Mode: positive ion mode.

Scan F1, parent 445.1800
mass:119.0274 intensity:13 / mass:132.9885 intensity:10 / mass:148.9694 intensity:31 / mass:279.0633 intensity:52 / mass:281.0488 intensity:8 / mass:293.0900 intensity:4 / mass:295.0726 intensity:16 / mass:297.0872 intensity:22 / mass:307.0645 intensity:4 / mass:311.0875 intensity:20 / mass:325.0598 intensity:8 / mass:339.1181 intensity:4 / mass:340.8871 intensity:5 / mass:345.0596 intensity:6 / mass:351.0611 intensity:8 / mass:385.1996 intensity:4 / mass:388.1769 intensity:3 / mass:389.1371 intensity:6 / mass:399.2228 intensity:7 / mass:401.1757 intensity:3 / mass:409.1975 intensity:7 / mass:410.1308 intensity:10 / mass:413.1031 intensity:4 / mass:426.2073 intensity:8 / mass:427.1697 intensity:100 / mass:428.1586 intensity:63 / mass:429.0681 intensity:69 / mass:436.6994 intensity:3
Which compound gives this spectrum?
Precursor loses H2O to 427.1697. Peaks explained: 427.1697 C22H28NaO7+, 311.0875 C16H16NaO5+. Best ion formula, uncertain: C22H30NaO8+. Retention time: 9.4 min.

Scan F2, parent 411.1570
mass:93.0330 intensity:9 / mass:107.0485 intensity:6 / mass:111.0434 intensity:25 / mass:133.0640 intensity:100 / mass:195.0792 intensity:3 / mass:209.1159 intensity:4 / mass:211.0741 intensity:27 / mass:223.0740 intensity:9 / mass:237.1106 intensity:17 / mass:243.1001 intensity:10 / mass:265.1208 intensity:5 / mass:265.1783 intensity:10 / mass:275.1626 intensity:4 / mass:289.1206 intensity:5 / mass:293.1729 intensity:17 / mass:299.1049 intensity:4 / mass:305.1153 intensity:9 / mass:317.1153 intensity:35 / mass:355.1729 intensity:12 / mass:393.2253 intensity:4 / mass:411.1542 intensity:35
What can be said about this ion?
Small ions: 111.0434 C6H7O2+, 107.0485 C7H7O+, 93.0330 C6H5O+. No confident formula. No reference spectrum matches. Retention time: 9.4 min.

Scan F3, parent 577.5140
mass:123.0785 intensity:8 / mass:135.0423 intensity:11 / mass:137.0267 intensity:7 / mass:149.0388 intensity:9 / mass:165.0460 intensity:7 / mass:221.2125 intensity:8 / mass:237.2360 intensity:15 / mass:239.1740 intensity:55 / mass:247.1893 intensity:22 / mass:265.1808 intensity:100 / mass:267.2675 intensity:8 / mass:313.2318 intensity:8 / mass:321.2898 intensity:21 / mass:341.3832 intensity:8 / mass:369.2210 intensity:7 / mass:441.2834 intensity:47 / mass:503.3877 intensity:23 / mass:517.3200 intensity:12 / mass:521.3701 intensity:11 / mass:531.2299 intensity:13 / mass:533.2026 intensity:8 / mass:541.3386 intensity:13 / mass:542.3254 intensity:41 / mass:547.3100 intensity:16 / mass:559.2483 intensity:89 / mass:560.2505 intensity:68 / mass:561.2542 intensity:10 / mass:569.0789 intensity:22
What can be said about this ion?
Composition C37H69O4+; not identified further. This scan alone may not settle the call. Retention time: 9.5 min.

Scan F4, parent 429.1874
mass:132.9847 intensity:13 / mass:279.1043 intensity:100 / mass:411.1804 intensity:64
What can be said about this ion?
Composition C24H29O7+; not identified further. This scan alone may not settle the call. Retention time: 9.5 min.

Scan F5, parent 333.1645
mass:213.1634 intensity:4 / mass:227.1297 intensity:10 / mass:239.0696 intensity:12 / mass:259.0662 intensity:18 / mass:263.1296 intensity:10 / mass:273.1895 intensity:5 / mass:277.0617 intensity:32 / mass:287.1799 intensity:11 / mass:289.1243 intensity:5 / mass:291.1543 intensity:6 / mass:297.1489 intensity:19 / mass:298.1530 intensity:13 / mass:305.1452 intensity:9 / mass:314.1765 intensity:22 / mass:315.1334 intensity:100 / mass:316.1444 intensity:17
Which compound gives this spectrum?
Best ion formula, uncertain: C17H26NaO5+. This scan alone may not settle the call. Some main peaks are unassigned, so the spectrum may be mixed. Retention time: 9.5 min.

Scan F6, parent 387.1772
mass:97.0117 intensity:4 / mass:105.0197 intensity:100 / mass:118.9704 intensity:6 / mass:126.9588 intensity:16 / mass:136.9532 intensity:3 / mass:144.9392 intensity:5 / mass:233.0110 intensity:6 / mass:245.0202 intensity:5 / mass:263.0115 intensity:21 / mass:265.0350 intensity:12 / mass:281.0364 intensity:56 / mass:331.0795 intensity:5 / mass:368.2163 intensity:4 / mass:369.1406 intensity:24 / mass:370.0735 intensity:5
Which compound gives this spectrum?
Best ion formula, uncertain: C22H27O6+. This scan alone may not settle the call. Some main peaks are unassigned, so the spectrum may be mixed. Retention time: 9.5 min.

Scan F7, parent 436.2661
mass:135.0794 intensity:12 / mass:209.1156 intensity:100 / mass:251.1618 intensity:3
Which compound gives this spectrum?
[M+NH4]+ of C24H34O6, probably CC(C)OCC(O)COc1ccc(C(C)(C)c2ccc(OCC(O)CO)cc2)cc1. Confidence 0.78. Retention time: 9.5 min.
Structure candidates for C24H34O6 [M+NH4]+, most likely first: CC(C)OCC(O)COc1ccc(C(C)(C)c2ccc(OCC(O)CO)cc2)cc1 0.78; other 0.22

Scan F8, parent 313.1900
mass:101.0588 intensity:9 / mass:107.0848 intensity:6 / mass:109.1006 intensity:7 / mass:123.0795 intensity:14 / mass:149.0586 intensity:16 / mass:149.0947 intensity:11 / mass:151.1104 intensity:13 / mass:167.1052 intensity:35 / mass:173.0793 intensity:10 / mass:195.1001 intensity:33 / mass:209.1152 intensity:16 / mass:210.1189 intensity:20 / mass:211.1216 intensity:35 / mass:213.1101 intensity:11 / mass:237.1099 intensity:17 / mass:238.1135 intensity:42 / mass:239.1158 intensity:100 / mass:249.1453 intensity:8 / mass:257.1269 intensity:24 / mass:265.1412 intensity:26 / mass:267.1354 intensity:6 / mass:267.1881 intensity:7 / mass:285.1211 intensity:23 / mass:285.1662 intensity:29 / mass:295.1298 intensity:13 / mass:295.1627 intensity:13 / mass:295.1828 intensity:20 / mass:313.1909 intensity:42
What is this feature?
Precursor loses C4H8 to 257.1269. Small ions: 151.1104 C10H15O+, 149.0947 C10H13O+, 123.0795 C8H11O+. No confident formula. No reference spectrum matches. Retention time: 9.6 min.

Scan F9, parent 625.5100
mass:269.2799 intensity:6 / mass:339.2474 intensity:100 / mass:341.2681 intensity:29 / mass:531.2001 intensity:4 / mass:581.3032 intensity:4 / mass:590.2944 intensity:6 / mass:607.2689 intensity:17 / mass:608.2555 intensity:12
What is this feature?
Best ion formula, uncertain: C39H70NaO4+. Another ion of the same compound would help confirm this. Confidence 0.84. Retention time: 9.8 min.

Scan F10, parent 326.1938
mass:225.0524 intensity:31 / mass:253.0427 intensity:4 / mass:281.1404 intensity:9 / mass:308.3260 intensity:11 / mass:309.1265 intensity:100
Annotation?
Composition C17H28NO5+; not identified further. This scan alone may not settle the call. Some main peaks are unassigned, so the spectrum may be mixed. Retention time: 9.9 min.

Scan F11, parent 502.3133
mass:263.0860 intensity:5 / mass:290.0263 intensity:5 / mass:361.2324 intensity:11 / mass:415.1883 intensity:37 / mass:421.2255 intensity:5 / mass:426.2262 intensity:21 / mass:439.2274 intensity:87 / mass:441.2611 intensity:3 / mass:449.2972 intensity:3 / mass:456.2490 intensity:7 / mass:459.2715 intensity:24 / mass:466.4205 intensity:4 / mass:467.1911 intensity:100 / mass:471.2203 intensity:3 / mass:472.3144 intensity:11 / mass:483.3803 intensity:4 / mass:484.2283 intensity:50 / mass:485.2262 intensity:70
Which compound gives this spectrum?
Best ion formula, uncertain: C29H44NO6+. This scan alone may not settle the call. Some main peaks are unassigned, so the spectrum may be mixed. Retention time: 10.0 min.

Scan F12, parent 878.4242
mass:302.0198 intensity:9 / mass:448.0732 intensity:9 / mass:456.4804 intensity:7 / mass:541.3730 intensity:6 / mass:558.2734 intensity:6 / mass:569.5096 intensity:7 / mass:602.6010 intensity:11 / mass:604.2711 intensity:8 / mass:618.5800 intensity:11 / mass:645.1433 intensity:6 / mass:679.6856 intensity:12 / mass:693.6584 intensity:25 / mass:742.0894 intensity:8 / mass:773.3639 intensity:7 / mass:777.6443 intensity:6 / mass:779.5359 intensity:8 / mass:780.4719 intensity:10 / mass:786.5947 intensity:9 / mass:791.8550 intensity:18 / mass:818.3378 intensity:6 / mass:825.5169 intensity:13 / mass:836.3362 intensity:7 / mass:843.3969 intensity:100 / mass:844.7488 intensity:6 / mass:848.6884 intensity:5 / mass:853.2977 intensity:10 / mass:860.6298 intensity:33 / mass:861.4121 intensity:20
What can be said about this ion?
Best ion formula, uncertain: C48H64NO14+. Another ion of the same compound would help confirm this. Retention time: 10.1 min.

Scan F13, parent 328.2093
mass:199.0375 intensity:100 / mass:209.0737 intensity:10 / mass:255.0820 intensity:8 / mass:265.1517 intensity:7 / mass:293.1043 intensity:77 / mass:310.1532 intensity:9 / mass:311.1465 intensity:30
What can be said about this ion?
Best ion formula, uncertain: C17H30NO5+. This scan alone may not settle the call. Some main peaks are unassigned, so the spectrum may be mixed. Retention time: 10.2 min.

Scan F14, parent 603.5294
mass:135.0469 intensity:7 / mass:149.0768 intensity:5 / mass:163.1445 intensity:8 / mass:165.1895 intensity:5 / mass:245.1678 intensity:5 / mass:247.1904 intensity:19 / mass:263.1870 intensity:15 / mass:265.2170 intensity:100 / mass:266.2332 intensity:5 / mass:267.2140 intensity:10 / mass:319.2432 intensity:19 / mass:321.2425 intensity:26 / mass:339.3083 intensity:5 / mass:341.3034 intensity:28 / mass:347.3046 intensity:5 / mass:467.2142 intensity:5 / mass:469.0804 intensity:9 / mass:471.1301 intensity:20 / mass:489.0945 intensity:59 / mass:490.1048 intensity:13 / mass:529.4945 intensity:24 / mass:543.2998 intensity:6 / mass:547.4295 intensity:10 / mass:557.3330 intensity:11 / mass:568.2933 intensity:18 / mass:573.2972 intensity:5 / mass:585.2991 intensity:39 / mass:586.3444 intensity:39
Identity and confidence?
Best ion formula, uncertain: C39H71O4+. Retention time: 10.2 min.

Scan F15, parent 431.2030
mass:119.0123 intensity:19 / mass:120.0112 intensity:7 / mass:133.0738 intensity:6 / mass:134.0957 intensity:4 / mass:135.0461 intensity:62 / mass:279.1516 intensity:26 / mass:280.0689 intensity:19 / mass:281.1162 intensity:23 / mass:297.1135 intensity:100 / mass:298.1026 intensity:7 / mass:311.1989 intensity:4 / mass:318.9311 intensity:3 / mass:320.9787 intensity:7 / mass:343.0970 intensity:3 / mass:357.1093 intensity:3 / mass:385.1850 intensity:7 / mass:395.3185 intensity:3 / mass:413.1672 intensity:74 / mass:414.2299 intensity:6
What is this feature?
Composition C24H31O7+; not identified further. This scan alone may not settle the call. Some main peaks are unassigned, so the spectrum may be mixed. Retention time: 10.3 min.

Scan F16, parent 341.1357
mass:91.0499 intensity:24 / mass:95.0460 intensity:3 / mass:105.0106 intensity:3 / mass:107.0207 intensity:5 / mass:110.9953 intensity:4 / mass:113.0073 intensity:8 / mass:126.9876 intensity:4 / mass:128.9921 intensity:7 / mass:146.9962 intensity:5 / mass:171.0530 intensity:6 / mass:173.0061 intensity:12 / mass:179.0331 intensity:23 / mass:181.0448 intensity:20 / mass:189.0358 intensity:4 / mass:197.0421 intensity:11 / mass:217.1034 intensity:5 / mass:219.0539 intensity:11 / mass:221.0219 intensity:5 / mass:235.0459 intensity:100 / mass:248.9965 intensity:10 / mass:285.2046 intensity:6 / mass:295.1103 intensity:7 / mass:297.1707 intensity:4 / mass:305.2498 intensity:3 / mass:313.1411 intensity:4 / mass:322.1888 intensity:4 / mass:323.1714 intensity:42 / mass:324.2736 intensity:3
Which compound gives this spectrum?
Composition C20H21O5+; not identified further. This scan alone may not settle the call. Some main peaks are unassigned, so the spectrum may be mixed. Retention time: 10.3 min.

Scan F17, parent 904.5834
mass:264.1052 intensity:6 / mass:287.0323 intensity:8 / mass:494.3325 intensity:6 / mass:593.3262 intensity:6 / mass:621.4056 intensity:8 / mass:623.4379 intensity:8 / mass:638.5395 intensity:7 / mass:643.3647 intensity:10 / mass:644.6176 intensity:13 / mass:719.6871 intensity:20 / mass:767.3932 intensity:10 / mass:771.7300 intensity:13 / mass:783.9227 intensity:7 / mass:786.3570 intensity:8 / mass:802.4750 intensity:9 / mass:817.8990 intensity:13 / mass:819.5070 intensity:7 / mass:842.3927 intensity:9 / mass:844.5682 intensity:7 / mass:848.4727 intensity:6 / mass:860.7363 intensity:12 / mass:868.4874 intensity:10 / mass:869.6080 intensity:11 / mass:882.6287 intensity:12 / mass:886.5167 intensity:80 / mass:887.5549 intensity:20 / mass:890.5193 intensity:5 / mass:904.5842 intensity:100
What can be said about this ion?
Best ion formula, uncertain: C47H87NO13P+. This scan alone may not settle the call. Some main peaks are unassigned, so the spectrum may be mixed. Retention time: 10.4 min.

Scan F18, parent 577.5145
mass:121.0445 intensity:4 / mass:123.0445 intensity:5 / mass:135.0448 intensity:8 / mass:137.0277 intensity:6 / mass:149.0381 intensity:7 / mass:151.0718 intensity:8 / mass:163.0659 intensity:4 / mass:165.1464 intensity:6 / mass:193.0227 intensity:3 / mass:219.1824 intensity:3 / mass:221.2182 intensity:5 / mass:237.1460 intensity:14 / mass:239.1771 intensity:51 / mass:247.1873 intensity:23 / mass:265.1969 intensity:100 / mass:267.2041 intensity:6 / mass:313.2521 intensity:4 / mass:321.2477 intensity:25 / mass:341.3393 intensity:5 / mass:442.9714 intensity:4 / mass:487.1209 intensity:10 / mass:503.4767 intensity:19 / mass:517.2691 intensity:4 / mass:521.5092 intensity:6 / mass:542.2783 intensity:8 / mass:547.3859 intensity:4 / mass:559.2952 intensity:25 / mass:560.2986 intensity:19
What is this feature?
Composition C37H69O4+; not identified further. This scan alone may not settle the call. Retention time: 10.4 min.

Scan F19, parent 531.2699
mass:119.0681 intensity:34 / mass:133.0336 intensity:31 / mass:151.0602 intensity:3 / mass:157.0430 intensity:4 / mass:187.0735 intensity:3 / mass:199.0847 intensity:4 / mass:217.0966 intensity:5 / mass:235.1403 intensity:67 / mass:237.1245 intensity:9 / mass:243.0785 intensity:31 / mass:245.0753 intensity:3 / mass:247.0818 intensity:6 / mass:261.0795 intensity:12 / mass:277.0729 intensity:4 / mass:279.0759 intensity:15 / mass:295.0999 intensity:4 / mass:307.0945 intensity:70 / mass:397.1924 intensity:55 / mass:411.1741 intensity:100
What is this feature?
Best ion formula, uncertain: C33H39O6+. Another ion of the same compound would help confirm this. Some main peaks are unassigned, so the spectrum may be mixed. Retention time: 10.6 min.

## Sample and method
Organism: Homo sapiens
MS platform: LTQ Orbitrap Velos
Preparation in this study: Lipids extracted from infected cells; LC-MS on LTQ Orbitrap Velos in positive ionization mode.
Dose: MOI 5
Treatment: mock infection
Material: cells
Strain: 2B4
Method: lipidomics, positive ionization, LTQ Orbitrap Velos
Time: 0 h post-infection
Study: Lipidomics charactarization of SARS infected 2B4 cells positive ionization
Tags: proteomics
MassIVE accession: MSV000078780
